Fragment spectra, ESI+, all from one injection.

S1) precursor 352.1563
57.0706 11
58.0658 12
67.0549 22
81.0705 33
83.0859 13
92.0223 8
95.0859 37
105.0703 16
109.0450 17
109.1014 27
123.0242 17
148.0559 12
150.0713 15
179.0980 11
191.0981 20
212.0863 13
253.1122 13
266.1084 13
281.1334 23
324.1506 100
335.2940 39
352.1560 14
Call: By mass alone: 109.1014 C8H13+, 105.0703 C8H9+, 95.0859 C7H11+, 83.0859 C6H11+, 81.0705 C6H9+, 67.0549 C5H7+, 58.0658 C3H8N+, 57.0706 C4H9+. No confident formula. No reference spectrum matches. tR 4.1 min.

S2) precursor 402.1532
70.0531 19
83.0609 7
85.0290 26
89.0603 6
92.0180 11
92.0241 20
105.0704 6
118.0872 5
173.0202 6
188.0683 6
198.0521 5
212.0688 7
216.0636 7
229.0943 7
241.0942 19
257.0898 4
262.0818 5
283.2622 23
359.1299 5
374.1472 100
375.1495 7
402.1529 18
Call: By mass alone: 105.0704 C8H9+, 92.0241 C4H2N3+, 89.0603 C4H9O2+, 85.0290 C4H5O2+, 83.0609 C4H7N2+. No confident formula. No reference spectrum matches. tR 4.1 min.

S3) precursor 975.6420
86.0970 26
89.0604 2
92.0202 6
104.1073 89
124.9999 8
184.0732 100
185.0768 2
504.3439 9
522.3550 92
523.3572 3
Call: By mass alone: 104.1073 C5H14NO+, 86.0970 C5H12N+. No confident formula. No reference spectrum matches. tR 4.1 min.

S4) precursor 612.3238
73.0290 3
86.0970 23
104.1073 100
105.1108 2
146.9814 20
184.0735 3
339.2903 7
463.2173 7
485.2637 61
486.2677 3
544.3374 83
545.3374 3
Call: By mass alone: 104.1073 C5H14NO+, 86.0970 C5H12N+. No confident formula. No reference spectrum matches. tR 4.1 min.

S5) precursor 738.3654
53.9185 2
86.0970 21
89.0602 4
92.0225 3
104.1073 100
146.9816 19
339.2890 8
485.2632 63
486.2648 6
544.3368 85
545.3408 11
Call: By mass alone: 104.1073 C5H14NO+, 86.0970 C5H12N+. No confident formula. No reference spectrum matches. tR 4.1 min.

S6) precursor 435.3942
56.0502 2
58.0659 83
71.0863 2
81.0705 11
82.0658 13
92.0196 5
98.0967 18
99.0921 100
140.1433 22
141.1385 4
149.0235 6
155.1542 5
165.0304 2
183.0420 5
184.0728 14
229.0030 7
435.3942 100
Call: Tentative composition C27H51N2O2+. Estimated probability 0.82. tR 4.1 min.
Peak formulas, by exact mass: 435.3942 C27H51N2O2+ (precursor); 155.1542 C9H19N2+; 141.1385 C8H17N2+; 140.1433 C9H18N+; 99.0921 C5H11N2+; 98.0967 C6H12N+; 82.0658 C5H8N+; 81.0705 C6H9+; 58.0659 C3H8N+

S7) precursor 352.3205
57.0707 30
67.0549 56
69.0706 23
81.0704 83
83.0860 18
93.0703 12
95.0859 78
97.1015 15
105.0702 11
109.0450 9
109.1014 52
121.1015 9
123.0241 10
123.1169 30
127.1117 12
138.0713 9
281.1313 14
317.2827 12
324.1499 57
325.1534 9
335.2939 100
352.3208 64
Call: Composition C22H42NO2+; not identified further. Estimated probability 1.00. tR 4.1 min.
Peak formulas, by exact mass: 352.3208 C22H42NO2+ (precursor); 127.1117 C8H15O+; 123.1169 C9H15+; 121.1015 C9H13+; 109.1014 C8H13+; 105.0702 C8H9+; 97.1015 C7H13+; 95.0859 C7H11+; 93.0703 C7H9+; 83.0860 C6H11+; 81.0704 C6H9+; 69.0706 C5H9+; 67.0549 C5H7+; 57.0707 C4H9+

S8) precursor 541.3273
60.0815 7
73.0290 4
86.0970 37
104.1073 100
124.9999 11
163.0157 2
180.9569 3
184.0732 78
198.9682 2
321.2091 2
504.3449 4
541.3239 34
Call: By mass alone: 104.1073 C5H14NO+, 86.0970 C5H12N+. No confident formula. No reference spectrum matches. tR 4.1 min.

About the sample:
Source: Homo sapiens
Acquired on: Q-Exactive MS
Study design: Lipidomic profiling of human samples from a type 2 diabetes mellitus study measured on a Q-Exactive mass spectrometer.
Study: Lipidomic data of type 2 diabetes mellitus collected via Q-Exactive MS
Keywords: metabolomics
MassIVE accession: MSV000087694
